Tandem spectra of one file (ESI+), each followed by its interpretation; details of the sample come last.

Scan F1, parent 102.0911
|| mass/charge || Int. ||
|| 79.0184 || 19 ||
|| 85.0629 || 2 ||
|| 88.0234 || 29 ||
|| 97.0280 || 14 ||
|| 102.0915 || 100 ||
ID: Composition C5H12NO+; not identified further. A better scan would help confirm this. Observed at 68 s.

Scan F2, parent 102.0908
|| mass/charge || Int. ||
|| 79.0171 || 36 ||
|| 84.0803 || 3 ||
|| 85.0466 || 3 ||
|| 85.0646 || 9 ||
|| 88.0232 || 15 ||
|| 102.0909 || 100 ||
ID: Composition C5H12NO+; not identified further. Observed at 69 s.

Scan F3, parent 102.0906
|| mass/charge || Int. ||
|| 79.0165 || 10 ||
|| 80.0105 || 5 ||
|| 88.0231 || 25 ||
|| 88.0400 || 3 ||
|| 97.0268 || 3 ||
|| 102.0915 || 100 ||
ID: Composition C5H12NO+; not identified further. A better scan would help confirm this. Observed at 70 s.

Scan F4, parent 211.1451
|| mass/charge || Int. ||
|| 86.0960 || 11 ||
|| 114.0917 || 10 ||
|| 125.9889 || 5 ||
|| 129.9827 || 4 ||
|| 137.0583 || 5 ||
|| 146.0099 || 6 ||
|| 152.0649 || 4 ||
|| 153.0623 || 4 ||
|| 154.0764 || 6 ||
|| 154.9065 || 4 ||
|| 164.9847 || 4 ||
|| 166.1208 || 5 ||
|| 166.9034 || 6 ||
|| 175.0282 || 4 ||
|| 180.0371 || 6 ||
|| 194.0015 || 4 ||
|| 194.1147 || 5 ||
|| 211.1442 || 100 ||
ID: Ion formula probably C11H19N2O2+. Observed at 71 s.

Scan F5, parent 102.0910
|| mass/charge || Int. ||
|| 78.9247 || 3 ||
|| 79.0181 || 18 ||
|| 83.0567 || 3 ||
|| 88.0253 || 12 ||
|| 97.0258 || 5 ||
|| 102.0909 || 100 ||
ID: Ion formula probably C5H12NO+. Observed at 78 s.

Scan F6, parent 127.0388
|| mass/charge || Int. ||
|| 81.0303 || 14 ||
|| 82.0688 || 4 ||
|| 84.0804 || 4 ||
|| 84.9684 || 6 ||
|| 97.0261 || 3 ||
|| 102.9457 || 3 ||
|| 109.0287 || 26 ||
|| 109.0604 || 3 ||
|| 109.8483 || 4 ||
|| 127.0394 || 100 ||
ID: Mass differences fit H2O to 109.0287. Fragments with one fitting formula: 109.0287 C6H5O2+. No confident formula. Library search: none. Observed at 79 s.

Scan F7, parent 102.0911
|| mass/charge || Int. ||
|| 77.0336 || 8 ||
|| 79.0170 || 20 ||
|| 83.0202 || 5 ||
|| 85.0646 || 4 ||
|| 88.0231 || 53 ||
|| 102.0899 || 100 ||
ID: Ion formula probably C5H12NO+. Observed at 79 s.

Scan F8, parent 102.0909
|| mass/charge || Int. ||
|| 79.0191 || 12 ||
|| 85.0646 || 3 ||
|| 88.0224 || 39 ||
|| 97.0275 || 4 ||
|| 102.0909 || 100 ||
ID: Ion formula probably C5H12NO+. Observed at 81 s.

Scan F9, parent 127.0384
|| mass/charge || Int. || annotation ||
|| 81.0365 || 5 ||  ||
|| 84.9591 || 9 ||  ||
|| 97.0297 || 2 ||  ||
|| 98.0574 || 2 ||  ||
|| 99.0424 || 2 ||  ||
|| 102.9720 || 2 ||  ||
|| 108.0453 || 2 ||  ||
|| 108.9778 || 2 ||  ||
|| 109.0280 || 32 || C6H5O2+ (H2O lost) ||
|| 109.1178 || 2 ||  ||
|| 110.0366 || 2 ||  ||
|| 111.0599 || 3 ||  ||
|| 127.0383 || 100 || precursor ||
ID: Composition C6H7O3+; not identified further. A better scan would help confirm this. (p = 0.98). Observed at 82 s.

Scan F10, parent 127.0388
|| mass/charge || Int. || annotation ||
|| 81.0355 || 13 ||  ||
|| 84.9577 || 6 ||  ||
|| 98.0223 || 4 ||  ||
|| 99.0421 || 7 ||  ||
|| 109.0281 || 35 || C6H5O2+ (H2O lost) ||
|| 127.0381 || 100 || precursor ||
ID: Composition C6H7O3+; not identified further. A better scan would help confirm this. (p = 0.97). Observed at 83 s.

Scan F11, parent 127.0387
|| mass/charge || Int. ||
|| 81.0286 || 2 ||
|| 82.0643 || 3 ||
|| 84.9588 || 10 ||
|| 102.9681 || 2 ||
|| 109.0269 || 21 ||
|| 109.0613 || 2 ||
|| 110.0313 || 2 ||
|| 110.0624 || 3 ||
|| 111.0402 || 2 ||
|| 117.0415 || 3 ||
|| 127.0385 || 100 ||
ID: Composition C6H7O3+; not identified further. A better scan would help confirm this. Observed at 92 s.

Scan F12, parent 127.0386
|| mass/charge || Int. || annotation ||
|| 81.0306 || 12 ||  ||
|| 84.0814 || 2 ||  ||
|| 84.9576 || 5 ||  ||
|| 97.0251 || 3 ||  ||
|| 98.9753 || 2 ||  ||
|| 109.0287 || 39 || C6H5O2+ (H2O lost) ||
|| 115.0201 || 1 ||  ||
|| 116.9725 || 3 ||  ||
|| 127.0381 || 100 || precursor ||
ID: Composition C6H7O3+; not identified further. A better scan would help confirm this. (p = 0.96). Observed at 95 s.

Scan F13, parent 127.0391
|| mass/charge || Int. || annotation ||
|| 81.0347 || 12 ||  ||
|| 84.9609 || 2 ||  ||
|| 103.0315 || 4 ||  ||
|| 109.0024 || 6 ||  ||
|| 109.0291 || 34 || C6H5O2+ (H2O lost) ||
|| 110.0327 || 7 ||  ||
|| 127.0395 || 100 || precursor ||
ID: Composition C6H7O3+; not identified further. A better scan would help confirm this. (p = 0.98). Observed at 96 s.

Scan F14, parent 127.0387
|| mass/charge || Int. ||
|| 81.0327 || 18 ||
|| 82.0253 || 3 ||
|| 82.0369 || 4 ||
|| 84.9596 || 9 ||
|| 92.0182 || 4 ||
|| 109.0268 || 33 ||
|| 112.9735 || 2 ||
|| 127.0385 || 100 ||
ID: Composition C6H7O3+; not identified further. Observed at 98 s.

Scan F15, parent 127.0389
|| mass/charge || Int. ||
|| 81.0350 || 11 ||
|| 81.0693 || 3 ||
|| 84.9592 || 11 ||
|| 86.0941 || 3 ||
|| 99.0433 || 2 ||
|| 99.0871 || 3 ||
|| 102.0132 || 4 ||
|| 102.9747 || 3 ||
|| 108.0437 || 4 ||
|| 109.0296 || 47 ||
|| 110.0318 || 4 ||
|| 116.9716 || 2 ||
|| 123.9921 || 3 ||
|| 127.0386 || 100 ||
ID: Ion formula probably C6H7O3+. A better scan would help confirm this. Observed at 99 s.

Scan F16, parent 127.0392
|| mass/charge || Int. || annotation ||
|| 81.0331 || 7 || C5H5O+ (CH2O2 lost) ||
|| 82.0358 || 3 ||  ||
|| 84.9584 || 10 ||  ||
|| 99.0424 || 4 ||  ||
|| 99.0932 || 4 ||  ||
|| 109.0282 || 38 || C6H5O2+ (H2O lost) ||
|| 127.0385 || 100 || precursor ||
ID: Composition C6H7O3+; not identified further. A better scan would help confirm this. (p = 0.94). Observed at 100 s.

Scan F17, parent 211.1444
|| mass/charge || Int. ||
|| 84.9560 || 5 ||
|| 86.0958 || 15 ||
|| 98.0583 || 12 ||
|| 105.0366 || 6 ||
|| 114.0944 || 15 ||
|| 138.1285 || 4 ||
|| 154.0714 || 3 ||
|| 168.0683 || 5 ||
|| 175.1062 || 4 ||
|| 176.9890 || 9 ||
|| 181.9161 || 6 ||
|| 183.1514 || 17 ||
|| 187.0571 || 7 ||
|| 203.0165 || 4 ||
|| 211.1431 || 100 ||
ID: Composition C11H19N2O2+; not identified further. Observed at 101 s.

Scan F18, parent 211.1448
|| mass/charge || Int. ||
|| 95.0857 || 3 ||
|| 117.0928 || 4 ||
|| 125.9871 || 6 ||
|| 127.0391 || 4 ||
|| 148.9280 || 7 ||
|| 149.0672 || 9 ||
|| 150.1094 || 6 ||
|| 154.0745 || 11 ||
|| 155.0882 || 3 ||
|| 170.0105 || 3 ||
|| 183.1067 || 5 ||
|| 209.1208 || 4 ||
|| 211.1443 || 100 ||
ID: Composition C11H19N2O2+; not identified further. A better scan would help confirm this. Observed at 102 s.

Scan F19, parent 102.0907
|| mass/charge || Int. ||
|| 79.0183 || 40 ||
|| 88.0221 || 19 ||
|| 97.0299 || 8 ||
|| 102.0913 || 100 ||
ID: Ion formula probably C5H12NO+. Observed at 102 s.

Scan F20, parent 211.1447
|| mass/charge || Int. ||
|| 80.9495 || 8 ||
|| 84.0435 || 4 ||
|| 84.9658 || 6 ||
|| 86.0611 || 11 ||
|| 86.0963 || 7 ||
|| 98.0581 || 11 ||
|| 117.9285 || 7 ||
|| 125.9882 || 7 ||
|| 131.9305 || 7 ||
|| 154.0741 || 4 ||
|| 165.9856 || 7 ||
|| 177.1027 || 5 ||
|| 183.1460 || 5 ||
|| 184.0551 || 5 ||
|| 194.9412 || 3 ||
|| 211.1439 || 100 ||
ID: Composition C11H19N2O2+; not identified further. A better scan would help confirm this. Observed at 102 s.

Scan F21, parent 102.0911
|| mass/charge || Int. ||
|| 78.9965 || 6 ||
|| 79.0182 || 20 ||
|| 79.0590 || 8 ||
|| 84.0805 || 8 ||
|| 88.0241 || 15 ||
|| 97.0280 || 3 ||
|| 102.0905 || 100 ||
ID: Ion formula probably C5H12NO+. Possibly formed in the source. Observed at 103 s.

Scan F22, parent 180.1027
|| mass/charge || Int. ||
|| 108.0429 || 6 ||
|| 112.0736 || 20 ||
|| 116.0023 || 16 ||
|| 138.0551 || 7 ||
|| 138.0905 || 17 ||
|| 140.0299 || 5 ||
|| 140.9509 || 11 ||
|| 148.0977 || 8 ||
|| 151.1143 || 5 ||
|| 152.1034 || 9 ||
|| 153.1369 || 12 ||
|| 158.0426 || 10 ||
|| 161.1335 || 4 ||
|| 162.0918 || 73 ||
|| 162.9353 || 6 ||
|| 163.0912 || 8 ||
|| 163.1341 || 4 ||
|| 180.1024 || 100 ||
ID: C10H14NO2+; most likely C10H13NO2 as [M+H]+. No structure assigned. Observed at 103 s.

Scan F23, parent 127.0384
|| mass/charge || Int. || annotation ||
|| 81.0338 || 17 || C5H5O+ (CH2O2 lost) ||
|| 84.9594 || 25 ||  ||
|| 102.9750 || 2 ||  ||
|| 109.0027 || 2 ||  ||
|| 109.0292 || 17 || C6H5O2+ (H2O lost) ||
|| 110.0338 || 2 ||  ||
|| 127.0384 || 100 || precursor ||
ID: Composition C6H7O3+; not identified further. (p = 1.00). Observed at 112 s.

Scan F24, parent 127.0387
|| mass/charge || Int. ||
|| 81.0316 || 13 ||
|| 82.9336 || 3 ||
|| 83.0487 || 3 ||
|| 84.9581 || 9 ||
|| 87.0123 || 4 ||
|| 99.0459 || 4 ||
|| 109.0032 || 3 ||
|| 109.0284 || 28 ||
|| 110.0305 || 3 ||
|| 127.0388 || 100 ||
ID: Composition C6H7O3+; not identified further. A better scan would help confirm this. Observed at 113 s.

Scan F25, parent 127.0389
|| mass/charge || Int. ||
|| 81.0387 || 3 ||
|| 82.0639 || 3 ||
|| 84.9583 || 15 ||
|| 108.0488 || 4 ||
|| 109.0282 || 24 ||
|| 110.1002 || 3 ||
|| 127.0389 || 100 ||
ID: Composition C6H7O3+; not identified further. A better scan would help confirm this. Observed at 114 s.

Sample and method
Mass spectrometer: maXis
Run type: blank
Method: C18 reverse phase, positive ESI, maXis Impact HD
Dataset: HMP cultures full set
Repository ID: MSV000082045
